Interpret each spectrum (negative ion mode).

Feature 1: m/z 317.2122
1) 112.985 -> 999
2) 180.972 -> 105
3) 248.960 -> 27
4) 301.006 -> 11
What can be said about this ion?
Best ion formula, uncertain: C20H29O3-. The call may need more than this one scan. Some main peaks are unassigned, so the spectrum may be mixed. The spectrum may be mixed. Elutes at 7.7 min. Collision energy 40.

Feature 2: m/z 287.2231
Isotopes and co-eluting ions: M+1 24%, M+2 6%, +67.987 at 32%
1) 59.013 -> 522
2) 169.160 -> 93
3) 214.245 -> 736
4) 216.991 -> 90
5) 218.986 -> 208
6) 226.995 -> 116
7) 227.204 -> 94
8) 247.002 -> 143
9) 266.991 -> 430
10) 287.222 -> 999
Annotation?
Best ion formula, uncertain: C16H31O4-. This ion alone may not settle the call. Elutes at 7.6 min. Collision energy 40.

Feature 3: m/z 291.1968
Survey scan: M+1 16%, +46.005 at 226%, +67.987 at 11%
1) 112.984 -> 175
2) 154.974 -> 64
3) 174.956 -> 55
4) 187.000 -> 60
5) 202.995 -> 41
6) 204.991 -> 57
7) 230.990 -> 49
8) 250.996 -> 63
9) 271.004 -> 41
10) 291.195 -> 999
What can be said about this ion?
Best ion formula, uncertain: C18H27O3-. A better scan would help confirm this. Elutes at 7.6 min. Collision energy 40.

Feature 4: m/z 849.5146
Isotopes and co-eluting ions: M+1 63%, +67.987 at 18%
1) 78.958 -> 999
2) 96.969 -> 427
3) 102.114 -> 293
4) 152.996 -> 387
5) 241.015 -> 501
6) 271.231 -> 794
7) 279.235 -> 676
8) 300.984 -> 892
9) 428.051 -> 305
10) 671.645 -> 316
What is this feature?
A weak lead: PI 34:2;O, C43H79O14P, [M-H]-. Elutes at 7.7 min. Collision energy 40.

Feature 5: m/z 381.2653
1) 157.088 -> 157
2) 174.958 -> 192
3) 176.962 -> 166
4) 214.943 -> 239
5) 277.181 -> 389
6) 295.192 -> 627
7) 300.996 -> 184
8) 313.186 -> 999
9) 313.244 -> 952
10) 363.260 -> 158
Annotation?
Best ion formula, uncertain: C22H37O5-. A better scan would help confirm this. Some main peaks are unassigned, so the spectrum may be mixed. The spectrum may be mixed. Elutes at 7.7 min. Collision energy 40.

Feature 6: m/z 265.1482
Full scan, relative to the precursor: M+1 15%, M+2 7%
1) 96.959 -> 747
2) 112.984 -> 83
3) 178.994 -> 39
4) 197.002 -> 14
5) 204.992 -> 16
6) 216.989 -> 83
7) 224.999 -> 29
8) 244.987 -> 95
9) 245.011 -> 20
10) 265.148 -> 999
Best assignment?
Formula candidates: C12H25O4S- (score 0.41, explains 32%). Elutes at 7.6 min. Collision energy 40.

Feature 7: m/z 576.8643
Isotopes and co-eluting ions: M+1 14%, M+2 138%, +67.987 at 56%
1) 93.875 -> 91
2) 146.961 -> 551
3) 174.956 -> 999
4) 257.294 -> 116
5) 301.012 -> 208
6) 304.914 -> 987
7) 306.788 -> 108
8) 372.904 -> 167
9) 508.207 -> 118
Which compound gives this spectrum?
Likely inorganic or metal-containing ion. Confidence 0.80. Elutes at 7.7 min. Collision energy 40.

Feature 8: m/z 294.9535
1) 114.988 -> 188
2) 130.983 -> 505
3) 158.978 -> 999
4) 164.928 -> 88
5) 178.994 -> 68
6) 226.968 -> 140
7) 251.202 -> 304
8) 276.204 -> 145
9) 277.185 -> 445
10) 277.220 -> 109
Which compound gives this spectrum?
Likely inorganic or metal-containing ion. A better scan would help confirm this. Confidence 0.78. The spectrum may be mixed. Elutes at 7.7 min. Collision energy 40.

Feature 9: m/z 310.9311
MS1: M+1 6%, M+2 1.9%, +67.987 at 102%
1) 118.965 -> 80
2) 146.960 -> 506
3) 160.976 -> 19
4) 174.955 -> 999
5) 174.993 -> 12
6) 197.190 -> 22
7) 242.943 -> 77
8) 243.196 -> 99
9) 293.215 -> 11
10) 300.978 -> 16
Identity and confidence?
Likely inorganic or metal-containing ion. Confidence 0.80. Elutes at 7.6 min. Collision energy 40.

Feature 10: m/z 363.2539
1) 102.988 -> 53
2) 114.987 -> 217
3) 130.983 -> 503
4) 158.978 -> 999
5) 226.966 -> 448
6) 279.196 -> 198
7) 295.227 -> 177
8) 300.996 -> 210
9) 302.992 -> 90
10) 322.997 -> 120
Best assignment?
Best ion formula, uncertain: C22H35O4-. This ion alone may not settle the call. Some main peaks are unassigned, so the spectrum may be mixed. The spectrum may be mixed. Elutes at 7.7 min. Collision energy 40.

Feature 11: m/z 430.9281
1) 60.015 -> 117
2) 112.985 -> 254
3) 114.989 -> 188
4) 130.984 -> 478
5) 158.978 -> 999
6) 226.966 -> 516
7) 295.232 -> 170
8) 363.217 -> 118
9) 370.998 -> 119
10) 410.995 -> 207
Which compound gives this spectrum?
Likely inorganic or metal-containing ion. Confidence 0.80. The spectrum may be mixed. Elutes at 7.6 min. Collision energy 40.

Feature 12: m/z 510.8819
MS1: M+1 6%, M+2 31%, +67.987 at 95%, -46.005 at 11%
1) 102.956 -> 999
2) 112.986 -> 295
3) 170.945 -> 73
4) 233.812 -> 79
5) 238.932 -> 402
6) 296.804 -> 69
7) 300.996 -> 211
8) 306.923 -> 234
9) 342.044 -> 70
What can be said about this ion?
Likely inorganic or metal-containing ion. Confidence 0.80. Elutes at 7.7 min. Collision energy 40.

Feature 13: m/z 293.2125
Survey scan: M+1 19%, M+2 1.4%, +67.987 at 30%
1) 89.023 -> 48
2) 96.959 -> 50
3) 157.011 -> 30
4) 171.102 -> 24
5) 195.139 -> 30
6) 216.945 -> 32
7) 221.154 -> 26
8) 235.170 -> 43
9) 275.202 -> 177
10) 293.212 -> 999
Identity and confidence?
Unassigned. Elutes at 7.6 min. Collision energy 40.

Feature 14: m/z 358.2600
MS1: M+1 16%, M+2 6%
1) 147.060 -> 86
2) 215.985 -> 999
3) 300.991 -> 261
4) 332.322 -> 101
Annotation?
Best ion formula, uncertain: C19H36NO5-. Some main peaks are unassigned, so the spectrum may be mixed. Elutes at 7.7 min. Collision energy 40.

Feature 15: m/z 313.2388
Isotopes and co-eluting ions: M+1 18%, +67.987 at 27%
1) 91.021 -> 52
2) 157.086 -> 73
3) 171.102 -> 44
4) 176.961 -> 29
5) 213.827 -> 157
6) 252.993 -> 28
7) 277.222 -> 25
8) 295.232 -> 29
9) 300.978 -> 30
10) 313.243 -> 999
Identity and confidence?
No annotation. Elutes at 7.7 min. Collision energy 40.

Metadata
Species: Triticum aestivum
Acquired on: Thermo Q Exactive HF-X Orbitrap
Material: grain
Extract: 80% methanol
Method: negative polarity, C18
Strain: Zhoumai 22
Run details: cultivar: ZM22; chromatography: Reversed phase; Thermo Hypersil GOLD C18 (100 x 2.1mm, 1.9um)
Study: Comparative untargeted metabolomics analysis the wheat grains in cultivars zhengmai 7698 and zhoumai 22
